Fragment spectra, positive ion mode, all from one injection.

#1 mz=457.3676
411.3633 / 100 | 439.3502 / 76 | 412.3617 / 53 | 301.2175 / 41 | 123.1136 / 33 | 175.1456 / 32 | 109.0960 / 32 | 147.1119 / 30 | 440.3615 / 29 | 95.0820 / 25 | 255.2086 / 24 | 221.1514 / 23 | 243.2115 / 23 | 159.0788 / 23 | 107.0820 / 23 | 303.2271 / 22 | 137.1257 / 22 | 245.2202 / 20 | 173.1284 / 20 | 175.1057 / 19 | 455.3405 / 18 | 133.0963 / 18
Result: Composition C30H49O3+; not identified further. Much of the strong signal is not assigned to this ion. Retention time: 9.4 min.

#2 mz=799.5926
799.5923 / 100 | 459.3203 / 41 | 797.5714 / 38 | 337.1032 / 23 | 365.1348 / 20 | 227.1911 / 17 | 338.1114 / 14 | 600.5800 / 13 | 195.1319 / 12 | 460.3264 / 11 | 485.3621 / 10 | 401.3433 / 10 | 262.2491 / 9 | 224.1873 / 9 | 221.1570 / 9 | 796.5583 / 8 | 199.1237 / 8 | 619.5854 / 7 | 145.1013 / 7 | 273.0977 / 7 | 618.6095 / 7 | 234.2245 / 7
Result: Ion formula probably C44H84N2O8P+. This ion alone may not settle the call. Confidence 0.63. Retention time: 9.5 min.
Peak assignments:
145.1013 C11H13+
273.0977 C11H18N2O4P+
619.5854 C36H80N2O3P+
799.5923 C44H84N2O8P+ (precursor)

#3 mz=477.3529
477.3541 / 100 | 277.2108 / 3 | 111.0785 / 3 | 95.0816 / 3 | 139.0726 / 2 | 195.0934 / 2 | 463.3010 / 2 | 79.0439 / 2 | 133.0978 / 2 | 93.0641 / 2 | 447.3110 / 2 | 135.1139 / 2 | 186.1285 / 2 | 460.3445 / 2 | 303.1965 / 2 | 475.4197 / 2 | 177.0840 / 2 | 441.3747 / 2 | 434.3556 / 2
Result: Ion formula probably C29H49O5+. A better scan would help confirm this. Retention time: 9.7 min.

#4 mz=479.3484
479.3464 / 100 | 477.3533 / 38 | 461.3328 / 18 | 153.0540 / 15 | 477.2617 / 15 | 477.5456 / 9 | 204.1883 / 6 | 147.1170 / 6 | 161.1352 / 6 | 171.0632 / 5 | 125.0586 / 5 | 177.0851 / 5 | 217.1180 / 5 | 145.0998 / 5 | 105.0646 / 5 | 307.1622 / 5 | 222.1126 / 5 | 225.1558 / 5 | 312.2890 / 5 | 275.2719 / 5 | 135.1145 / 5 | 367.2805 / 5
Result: Ion formula probably C30H48NaO3+. This ion alone may not settle the call. Retention time: 9.6 min.

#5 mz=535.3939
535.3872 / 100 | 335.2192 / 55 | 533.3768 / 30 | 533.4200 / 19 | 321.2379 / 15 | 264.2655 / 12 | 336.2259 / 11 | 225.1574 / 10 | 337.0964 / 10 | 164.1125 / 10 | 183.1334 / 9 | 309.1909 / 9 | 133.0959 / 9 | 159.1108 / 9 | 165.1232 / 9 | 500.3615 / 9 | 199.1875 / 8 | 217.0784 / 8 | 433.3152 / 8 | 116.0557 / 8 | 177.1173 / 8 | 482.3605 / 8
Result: By mass alone: 165.1232 C6H17N2O3+, 133.0959 C5H13N2O2+. No confident formula. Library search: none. Retention time: 9.0 min.

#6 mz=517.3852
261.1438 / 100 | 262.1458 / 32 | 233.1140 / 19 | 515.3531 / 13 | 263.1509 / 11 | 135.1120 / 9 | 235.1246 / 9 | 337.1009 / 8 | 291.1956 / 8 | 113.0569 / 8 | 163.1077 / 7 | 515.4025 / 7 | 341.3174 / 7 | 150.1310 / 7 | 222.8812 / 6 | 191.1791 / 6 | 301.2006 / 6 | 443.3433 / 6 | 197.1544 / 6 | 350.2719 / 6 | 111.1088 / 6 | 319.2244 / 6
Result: Composition C30H54NaO5+; not identified further. A better scan would help confirm this. Retention time: 9.8 min.

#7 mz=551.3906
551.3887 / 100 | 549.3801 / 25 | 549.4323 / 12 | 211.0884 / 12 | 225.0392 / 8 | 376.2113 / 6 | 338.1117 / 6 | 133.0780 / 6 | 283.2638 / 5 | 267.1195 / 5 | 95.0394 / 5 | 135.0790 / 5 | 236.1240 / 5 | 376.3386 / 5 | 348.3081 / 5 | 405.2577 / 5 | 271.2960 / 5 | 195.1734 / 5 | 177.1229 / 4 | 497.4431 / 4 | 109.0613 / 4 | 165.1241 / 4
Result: Composition C30H56NaO7+; not identified further. This ion alone may not settle the call. Retention time: 9.6 min.

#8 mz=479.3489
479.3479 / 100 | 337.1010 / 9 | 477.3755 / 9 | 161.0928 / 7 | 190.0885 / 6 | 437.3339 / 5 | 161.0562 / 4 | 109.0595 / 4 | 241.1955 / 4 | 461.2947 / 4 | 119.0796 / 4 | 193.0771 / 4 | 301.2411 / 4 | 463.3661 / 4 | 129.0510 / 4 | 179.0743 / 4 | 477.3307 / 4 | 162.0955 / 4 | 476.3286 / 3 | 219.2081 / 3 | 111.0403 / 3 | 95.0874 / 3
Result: Ion formula probably C30H48NaO3+. A better scan would help confirm this. Retention time: 9.5 min.

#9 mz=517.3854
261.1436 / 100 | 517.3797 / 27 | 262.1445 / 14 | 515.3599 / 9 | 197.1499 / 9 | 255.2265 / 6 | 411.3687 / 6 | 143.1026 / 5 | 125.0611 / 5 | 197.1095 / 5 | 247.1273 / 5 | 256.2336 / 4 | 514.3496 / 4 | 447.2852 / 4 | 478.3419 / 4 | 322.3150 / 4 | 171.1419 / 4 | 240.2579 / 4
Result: Composition C30H54NaO5+; not identified further. A better scan would help confirm this. Retention time: 9.8 min.

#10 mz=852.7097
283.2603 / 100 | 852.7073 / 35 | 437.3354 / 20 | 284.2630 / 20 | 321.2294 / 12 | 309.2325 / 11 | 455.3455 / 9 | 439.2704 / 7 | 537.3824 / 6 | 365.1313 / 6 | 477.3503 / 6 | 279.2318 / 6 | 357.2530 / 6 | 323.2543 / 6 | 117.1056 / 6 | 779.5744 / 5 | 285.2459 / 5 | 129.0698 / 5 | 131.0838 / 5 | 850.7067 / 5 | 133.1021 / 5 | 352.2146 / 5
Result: Ion formula probably C54H94NO6+. A better scan would help confirm this. Much of the strong signal is not assigned to this ion. Retention time: 9.8 min.

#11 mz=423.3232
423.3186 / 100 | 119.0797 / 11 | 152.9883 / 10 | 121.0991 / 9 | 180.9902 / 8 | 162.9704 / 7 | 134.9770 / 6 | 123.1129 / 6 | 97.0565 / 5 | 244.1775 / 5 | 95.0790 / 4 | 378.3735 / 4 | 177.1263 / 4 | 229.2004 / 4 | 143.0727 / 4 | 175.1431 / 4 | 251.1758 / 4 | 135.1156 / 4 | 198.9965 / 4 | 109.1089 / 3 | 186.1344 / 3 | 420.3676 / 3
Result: By mass alone: 135.1156 C10H15+. No confident formula. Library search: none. Retention time: 9.4 min.

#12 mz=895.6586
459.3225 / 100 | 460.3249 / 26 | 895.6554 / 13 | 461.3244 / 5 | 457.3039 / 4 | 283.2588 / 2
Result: Ion formula probably C60H88NaO4+. Confidence 0.53. Retention time: 9.3 min.
Peak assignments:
457.3039 C30H42NaO2+
895.6554 C60H88NaO4+ (precursor)

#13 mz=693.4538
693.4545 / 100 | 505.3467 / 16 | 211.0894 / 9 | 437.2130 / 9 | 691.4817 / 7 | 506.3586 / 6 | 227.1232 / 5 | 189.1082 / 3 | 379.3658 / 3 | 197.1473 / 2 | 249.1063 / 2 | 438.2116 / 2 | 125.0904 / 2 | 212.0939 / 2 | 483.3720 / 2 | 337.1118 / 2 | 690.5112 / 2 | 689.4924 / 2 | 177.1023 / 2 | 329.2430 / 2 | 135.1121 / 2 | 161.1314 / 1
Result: Composition C37H66NaO10+; not identified further. A better scan would help confirm this. Retention time: 9.5 min.

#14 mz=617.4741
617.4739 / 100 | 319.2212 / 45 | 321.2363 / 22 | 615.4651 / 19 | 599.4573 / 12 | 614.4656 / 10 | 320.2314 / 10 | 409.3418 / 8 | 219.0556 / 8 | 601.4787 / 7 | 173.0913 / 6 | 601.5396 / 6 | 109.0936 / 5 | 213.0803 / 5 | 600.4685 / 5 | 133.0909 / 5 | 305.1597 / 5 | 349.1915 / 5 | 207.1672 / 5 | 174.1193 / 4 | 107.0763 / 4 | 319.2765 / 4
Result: Ion formula probably C38H65O6+. A better scan would help confirm this. Retention time: 9.8 min.

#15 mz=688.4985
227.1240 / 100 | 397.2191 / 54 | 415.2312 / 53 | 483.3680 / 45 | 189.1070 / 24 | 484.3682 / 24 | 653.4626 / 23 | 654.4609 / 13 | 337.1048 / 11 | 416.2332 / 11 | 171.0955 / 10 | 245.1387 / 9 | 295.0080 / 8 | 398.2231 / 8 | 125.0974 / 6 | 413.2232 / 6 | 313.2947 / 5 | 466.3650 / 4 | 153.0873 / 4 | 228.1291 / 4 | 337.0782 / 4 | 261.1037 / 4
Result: Composition C37H70NO10+; not identified further. Much of the strong signal is not assigned to this ion. Retention time: 9.5 min.

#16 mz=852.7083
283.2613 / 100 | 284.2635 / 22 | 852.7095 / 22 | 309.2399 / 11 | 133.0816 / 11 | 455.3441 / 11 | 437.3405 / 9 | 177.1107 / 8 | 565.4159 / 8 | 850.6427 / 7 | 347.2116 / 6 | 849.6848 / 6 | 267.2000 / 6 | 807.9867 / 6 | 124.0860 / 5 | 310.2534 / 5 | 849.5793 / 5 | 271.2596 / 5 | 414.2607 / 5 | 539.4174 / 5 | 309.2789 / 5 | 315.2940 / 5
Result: Ion formula probably C54H94NO6+. Retention time: 9.8 min.
Peak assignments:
283.2613 C18H35O2+
309.2399 C19H33O3+
309.2789 C20H37O2+
310.2534 C22H32N+
414.2607 C25H36NO4+
437.3405 C30H45O2+
852.7095 C54H94NO6+ (precursor)

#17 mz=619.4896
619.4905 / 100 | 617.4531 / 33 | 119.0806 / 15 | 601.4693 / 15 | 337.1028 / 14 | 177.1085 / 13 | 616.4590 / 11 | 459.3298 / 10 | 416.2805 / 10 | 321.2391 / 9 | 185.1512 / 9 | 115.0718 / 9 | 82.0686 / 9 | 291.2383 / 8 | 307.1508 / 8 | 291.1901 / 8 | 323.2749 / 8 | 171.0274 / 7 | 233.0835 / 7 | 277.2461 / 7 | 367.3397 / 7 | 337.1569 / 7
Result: By mass alone: 119.0806 C4H11N2O2+. No confident formula. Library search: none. Retention time: 9.7 min.

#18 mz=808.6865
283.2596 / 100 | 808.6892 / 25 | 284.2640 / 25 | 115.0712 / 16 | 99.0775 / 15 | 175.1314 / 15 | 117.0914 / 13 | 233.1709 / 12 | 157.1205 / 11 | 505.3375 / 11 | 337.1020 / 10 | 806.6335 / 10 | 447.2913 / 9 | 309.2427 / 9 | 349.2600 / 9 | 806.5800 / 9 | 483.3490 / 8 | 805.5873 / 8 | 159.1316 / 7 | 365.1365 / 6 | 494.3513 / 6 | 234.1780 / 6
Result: Ion formula probably C45H94NO10+. A better scan would help confirm this. Much of the strong signal is not assigned to this ion. Retention time: 9.8 min.

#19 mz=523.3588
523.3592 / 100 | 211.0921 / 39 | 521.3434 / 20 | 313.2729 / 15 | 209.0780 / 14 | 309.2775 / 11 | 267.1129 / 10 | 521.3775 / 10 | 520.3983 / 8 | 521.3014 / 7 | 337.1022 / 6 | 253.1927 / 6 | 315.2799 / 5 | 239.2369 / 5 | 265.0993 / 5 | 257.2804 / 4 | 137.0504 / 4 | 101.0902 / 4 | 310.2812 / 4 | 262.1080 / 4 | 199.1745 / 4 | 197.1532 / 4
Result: Composition C28H52NaO7+; not identified further. A better scan would help confirm this. Retention time: 9.0 min.

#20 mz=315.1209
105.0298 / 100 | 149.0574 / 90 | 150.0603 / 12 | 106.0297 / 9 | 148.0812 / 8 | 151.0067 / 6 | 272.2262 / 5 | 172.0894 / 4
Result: Composition C18H19O5+; not identified further. A better scan would help confirm this. Much of the strong signal is not assigned to this ion. Retention time: 9.1 min.

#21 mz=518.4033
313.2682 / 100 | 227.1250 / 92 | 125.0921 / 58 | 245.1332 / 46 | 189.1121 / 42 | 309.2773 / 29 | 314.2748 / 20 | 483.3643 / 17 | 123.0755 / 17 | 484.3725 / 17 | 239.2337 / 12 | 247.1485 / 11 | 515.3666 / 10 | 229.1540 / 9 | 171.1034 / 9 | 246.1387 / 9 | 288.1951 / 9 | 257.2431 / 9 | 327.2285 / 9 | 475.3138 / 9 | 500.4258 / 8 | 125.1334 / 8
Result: Ion formula probably C28H56NO7+. Much of the strong signal is not assigned to this ion. Retention time: 9.0 min.

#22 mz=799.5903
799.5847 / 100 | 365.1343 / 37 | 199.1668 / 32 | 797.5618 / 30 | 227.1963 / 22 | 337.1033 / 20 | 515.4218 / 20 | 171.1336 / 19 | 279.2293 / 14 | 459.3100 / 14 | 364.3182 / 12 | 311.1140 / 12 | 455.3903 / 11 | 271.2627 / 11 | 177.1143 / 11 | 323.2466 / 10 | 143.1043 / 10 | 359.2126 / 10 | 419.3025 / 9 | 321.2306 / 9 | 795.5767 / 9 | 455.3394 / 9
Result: No confident formula. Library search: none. Retention time: 9.5 min.

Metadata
Source: Homo sapiens
MS platform: maXis
Study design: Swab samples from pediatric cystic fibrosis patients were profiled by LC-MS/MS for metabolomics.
Method: maXis LC-MS/MS
Clinical group: pediatric cystic fibrosis
Project: Pediatric CF samples
MassIVE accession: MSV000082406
